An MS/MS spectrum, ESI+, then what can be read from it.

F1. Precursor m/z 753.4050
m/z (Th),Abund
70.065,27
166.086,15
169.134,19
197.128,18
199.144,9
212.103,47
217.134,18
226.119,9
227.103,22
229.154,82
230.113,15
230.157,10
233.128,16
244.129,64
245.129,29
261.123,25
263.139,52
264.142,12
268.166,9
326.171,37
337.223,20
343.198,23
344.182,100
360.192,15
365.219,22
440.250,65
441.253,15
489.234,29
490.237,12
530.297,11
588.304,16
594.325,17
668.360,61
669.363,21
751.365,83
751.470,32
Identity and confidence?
Low-mass fragments fit 169.134 C9H17N2O+, 70.065 C4H8N+. Often a marker: 70.065 (proline immonium); isomers are possible. RT = 4.7 min

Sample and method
MS platform: impact
Run details: run type: blank
Study: Burkholderia trimethoprim LB
Keywords: Burkholderia, Trimethoprim
